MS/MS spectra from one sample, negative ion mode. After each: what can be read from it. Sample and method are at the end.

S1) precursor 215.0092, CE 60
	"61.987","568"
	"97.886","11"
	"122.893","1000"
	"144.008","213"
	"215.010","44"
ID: Likely inorganic or metal-containing ion. (p = 0.80) The spectrum may be mixed. tR 5.5 min.

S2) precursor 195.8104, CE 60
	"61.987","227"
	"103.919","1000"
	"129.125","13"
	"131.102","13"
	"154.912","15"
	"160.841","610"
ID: Likely inorganic or metal-containing ion. A better scan would help confirm this. (p = 0.78). tR 5.1 min.

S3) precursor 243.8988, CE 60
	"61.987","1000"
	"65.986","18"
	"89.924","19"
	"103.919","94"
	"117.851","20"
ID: Likely inorganic or metal-containing ion. A better scan would help confirm this. (p = 0.78). tR 5.5 min.

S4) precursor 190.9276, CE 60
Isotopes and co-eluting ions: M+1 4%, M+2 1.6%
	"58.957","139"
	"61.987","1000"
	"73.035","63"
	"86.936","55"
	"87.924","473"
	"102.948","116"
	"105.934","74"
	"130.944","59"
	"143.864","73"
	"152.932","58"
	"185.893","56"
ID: Likely inorganic or metal-containing ion. (p = 0.80). tR 5.3 min.

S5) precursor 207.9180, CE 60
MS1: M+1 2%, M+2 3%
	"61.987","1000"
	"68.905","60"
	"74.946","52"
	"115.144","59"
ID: Likely inorganic or metal-containing ion. (p = 0.65). tR 5.5 min.

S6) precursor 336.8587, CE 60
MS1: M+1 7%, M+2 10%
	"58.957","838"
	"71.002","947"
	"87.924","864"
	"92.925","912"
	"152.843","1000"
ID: Likely inorganic or metal-containing ion. (p = 0.65). tR 5.0 min.

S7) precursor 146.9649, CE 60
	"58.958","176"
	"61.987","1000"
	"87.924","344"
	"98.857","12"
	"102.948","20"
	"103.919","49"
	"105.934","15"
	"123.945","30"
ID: Likely inorganic or metal-containing ion. (p = 0.80) The spectrum may be mixed. tR 5.0 min.

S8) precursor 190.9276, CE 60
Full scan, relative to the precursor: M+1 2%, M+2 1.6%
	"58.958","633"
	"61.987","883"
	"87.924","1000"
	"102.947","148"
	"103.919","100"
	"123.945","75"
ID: Likely inorganic or metal-containing ion. (p = 0.80). tR 5.5 min.

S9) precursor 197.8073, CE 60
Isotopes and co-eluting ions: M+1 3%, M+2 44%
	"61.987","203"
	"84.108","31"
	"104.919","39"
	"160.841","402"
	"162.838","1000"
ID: Likely inorganic or metal-containing ion. A better scan would help confirm this. (p = 0.78). tR 4.9 min.

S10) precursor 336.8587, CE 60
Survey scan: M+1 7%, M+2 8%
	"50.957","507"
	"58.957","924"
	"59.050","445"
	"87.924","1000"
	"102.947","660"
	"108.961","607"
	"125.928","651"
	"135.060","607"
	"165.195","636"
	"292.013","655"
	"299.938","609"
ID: Likely inorganic or metal-containing ion. (p = 0.65). tR 5.2 min.

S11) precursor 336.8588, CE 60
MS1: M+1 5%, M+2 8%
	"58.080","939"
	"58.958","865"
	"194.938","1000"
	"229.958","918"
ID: Likely inorganic or metal-containing ion. (p = 0.65). tR 4.7 min.

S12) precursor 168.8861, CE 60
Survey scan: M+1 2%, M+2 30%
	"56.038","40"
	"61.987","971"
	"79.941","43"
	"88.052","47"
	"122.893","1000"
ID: Likely inorganic or metal-containing ion. (p = 0.65). tR 5.6 min.

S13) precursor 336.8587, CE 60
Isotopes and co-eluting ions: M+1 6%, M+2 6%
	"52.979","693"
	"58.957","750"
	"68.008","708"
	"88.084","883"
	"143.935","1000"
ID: Likely inorganic or metal-containing ion. (p = 0.65). tR 5.6 min.

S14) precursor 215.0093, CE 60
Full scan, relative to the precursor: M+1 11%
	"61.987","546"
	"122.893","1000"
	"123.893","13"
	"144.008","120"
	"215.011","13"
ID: Likely inorganic or metal-containing ion. (p = 0.80). tR 5.2 min.

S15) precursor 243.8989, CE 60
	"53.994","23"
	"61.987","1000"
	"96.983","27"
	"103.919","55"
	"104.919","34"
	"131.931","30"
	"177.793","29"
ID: Likely inorganic or metal-containing ion. (p = 0.80). tR 5.0 min.

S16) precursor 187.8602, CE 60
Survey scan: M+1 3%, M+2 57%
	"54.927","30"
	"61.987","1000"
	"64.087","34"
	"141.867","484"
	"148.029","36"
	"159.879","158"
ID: Likely inorganic or metal-containing ion. (p = 0.80). tR 4.8 min.

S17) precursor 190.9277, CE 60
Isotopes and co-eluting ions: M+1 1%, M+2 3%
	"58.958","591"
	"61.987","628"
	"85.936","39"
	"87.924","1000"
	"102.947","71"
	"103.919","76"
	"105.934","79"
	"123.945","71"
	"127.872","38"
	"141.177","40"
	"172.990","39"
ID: Likely inorganic or metal-containing ion. (p = 0.80). tR 5.1 min.

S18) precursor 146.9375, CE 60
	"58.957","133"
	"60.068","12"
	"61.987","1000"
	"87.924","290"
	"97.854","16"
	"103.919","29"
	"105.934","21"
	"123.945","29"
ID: Likely inorganic or metal-containing ion. (p = 0.80) The spectrum may be mixed. tR 4.9 min.

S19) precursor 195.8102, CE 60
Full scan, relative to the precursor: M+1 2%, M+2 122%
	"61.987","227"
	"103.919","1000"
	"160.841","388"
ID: Likely inorganic or metal-containing ion. A better scan would help confirm this. (p = 0.78). tR 5.4 min.

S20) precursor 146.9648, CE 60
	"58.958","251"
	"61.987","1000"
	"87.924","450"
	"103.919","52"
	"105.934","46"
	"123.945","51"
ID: Likely inorganic or metal-containing ion. (p = 0.80) The spectrum may be mixed. tR 4.8 min.

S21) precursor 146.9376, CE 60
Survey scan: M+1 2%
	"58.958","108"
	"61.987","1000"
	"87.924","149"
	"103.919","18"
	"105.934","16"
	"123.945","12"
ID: Likely inorganic or metal-containing ion. (p = 0.80). tR 5.5 min.

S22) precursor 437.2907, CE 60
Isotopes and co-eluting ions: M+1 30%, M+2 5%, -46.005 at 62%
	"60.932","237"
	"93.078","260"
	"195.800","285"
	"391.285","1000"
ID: Ion formula probably C25H41O6-. tR 5.2 min.

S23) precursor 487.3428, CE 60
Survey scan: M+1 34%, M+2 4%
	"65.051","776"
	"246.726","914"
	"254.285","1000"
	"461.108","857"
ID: Ion formula probably C30H47O5-. Some main peaks are unassigned, so the spectrum may be mixed. tR 5.0 min.

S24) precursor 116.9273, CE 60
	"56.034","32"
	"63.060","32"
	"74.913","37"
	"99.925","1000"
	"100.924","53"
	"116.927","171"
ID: Likely inorganic or metal-containing ion. A better scan would help confirm this. (p = 0.78). tR 5.0 min.

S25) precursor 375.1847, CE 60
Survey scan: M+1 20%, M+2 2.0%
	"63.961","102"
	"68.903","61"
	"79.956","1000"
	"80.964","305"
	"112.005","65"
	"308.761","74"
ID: Ion formula probably C18H31O6S-. A better scan would help confirm this. tR 4.8 min.

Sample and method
Acquired on: Thermo Q Exactive Orbitrap
Run type: pooled QC
Run details: duration: 2 weeks; material: Feces; chromatography: Reversed phase; ACQUITY UPLC HSS T3 (100 x 2.1mm, 1.8um)
Project: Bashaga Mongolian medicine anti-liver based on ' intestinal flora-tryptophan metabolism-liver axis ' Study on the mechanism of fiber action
